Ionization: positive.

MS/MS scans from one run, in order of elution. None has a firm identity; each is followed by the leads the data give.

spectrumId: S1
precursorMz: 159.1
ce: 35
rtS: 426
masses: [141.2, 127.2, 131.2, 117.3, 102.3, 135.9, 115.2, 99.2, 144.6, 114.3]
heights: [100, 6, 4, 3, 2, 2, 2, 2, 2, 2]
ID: Ion formula probably C7H15N2O2+. The call may need more than this one scan.

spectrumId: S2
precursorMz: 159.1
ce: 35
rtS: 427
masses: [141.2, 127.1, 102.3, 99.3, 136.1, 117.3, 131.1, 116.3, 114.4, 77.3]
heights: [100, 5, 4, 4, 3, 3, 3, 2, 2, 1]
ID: Ion formula probably C7H15N2O2+. The call may need more than this one scan.

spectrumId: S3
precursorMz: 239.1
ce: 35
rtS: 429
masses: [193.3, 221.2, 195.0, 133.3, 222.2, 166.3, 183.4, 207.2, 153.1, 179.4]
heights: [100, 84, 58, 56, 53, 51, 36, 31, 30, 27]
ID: Ion formula probably C11H15N2O4+. The call may need more than this one scan.

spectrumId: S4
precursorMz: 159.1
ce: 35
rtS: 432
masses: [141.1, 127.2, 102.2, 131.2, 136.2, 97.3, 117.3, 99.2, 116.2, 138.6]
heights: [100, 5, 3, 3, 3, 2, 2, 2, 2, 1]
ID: Ion formula probably C7H15N2O2+. The call may need more than this one scan.

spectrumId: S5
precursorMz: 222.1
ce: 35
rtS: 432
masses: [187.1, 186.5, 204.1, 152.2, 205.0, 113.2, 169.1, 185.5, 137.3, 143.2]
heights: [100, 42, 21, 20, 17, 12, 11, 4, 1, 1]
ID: Ion formula probably C7H12NO7+. The call may need more than this one scan.

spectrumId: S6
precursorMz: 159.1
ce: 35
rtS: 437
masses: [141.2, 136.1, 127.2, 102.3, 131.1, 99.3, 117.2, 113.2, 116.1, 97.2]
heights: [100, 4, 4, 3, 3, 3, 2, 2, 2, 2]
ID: Ion formula probably C7H15N2O2+. The call may need more than this one scan.

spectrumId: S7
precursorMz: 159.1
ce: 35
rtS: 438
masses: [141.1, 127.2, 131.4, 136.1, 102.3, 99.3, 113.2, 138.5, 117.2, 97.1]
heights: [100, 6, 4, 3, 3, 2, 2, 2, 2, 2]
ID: Ion formula probably C7H15N2O2+. The call may need more than this one scan. The spectrum may be mixed.

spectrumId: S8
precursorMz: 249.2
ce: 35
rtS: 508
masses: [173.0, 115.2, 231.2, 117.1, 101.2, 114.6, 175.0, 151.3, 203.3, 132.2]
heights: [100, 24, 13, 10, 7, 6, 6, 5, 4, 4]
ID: Ion formula probably C13H29O4+. The call may need more than this one scan.

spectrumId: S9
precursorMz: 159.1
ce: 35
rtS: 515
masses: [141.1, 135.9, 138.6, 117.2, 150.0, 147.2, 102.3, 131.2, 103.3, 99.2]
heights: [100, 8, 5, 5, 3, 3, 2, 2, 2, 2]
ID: Ion formula probably C7H15N2O2+. The call may need more than this one scan.

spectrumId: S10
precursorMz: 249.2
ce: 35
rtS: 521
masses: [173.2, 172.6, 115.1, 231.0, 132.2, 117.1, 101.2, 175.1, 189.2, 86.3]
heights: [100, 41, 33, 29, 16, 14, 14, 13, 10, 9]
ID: Ion formula probably C13H29O4+. The call may need more than this one scan.

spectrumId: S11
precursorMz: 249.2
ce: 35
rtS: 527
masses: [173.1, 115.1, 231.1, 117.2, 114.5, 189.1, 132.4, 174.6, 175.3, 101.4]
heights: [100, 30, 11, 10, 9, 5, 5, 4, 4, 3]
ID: Ion formula probably C13H29O4+. The call may need more than this one scan.

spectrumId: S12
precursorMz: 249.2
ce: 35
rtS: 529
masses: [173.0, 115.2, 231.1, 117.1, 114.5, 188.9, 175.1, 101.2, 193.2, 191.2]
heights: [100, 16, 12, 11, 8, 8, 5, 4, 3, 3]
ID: Ion formula probably C13H29O4+. The call may need more than this one scan.

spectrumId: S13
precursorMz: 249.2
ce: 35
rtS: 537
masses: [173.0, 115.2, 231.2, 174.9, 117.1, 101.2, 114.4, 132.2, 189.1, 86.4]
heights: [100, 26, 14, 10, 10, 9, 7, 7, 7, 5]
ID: Ion formula probably C13H29O4+. The call may need more than this one scan.

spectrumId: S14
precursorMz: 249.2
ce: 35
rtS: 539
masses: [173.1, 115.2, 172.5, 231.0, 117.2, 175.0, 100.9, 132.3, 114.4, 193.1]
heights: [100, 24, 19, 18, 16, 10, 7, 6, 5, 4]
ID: Ion formula probably C13H29O4+. The call may need more than this one scan.

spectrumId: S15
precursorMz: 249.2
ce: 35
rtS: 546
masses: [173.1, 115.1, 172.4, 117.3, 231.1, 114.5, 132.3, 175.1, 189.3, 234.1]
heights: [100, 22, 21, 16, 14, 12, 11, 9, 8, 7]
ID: Ion formula probably C13H29O4+. The call may need more than this one scan.

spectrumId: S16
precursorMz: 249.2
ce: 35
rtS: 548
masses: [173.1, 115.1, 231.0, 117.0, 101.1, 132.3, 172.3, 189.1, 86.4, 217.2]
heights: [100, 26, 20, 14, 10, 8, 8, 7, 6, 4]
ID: Ion formula probably C13H29O4+. The call may need more than this one scan.

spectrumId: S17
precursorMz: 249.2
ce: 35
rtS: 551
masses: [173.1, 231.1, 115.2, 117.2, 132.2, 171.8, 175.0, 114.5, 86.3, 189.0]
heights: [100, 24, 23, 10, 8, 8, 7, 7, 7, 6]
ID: Ion formula probably C13H29O4+. The call may need more than this one scan.

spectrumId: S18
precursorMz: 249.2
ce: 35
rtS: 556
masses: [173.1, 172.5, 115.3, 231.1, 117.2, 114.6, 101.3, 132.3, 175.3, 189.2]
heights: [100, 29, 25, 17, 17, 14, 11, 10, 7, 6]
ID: Ion formula probably C13H29O4+. The call may need more than this one scan.

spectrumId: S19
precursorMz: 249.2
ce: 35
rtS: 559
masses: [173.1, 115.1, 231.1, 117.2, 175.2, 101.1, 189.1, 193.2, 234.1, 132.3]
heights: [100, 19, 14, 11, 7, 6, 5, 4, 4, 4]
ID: Ion formula probably C13H29O4+. The call may need more than this one scan.

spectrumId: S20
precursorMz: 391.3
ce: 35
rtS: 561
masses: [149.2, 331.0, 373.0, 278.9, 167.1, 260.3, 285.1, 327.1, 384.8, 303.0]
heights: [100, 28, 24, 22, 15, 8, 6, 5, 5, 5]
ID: Ion formula probably C24H39O4+. The call may need more than this one scan.

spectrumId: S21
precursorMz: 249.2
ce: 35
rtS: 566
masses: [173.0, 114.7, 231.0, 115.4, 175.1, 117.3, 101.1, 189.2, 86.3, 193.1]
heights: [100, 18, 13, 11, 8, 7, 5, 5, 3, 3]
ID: Ion formula probably C13H29O4+. The call may need more than this one scan.

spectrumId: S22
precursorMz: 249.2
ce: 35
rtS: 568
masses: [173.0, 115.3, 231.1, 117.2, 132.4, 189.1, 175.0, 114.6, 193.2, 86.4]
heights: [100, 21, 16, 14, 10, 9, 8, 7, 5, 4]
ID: Ion formula probably C13H29O4+. The call may need more than this one scan.

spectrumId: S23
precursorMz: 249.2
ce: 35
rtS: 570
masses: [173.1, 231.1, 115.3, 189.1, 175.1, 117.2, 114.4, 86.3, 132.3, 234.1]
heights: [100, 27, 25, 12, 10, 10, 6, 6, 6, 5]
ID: Ion formula probably C13H29O4+. The call may need more than this one scan.

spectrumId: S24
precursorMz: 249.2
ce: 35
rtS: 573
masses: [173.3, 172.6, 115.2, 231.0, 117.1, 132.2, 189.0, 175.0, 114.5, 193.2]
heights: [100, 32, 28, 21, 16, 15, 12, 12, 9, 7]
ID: Ion formula probably C13H29O4+. The call may need more than this one scan.

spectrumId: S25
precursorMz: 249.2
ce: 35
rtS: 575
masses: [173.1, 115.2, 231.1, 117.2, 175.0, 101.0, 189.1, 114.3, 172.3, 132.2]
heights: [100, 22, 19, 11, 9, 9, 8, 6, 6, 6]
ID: Ion formula probably C13H29O4+. The call may need more than this one scan.

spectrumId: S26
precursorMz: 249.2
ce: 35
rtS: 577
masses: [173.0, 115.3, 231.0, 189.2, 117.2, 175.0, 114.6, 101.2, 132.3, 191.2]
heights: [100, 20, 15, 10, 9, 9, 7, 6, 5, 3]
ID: Ion formula probably C13H29O4+. The call may need more than this one scan.

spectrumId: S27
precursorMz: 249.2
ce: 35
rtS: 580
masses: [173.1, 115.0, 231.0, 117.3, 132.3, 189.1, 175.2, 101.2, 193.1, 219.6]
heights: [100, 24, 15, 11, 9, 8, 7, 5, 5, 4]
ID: Ion formula probably C13H29O4+. The call may need more than this one scan.

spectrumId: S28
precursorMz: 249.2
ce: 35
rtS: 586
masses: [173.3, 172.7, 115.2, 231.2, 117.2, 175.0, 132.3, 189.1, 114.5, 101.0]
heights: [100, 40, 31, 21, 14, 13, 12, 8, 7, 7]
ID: Ion formula probably C13H29O4+. The call may need more than this one scan.

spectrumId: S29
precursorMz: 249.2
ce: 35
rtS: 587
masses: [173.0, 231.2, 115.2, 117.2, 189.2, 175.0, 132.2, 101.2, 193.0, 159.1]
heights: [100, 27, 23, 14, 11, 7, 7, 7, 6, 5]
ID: Ion formula probably C13H29O4+. The call may need more than this one scan.

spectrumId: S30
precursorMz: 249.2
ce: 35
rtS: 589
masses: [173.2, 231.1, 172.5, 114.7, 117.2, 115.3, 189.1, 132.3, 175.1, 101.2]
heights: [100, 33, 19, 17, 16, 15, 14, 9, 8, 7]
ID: Ion formula probably C13H29O4+. The call may need more than this one scan.

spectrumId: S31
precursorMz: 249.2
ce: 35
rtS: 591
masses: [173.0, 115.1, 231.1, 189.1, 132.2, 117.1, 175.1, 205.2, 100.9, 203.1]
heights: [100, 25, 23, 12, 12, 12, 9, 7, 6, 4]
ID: Ion formula probably C13H29O4+. The call may need more than this one scan.

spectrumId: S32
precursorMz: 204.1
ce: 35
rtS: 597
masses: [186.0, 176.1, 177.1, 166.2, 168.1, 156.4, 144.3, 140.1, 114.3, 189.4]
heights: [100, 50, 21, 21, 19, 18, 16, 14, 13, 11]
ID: Ion formula probably C8H14NO5+. The call may need more than this one scan.

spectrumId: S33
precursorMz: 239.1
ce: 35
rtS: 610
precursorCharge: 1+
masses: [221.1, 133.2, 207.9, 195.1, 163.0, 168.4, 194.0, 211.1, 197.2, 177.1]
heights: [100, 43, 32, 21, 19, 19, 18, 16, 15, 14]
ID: Ion formula probably C11H15N2O4+. The call may need more than this one scan.

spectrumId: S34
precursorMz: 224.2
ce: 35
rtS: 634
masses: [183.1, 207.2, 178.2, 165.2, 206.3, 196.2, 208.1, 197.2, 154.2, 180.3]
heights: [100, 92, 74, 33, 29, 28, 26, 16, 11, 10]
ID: Ion formula probably C10H26NO4+. The call may need more than this one scan.
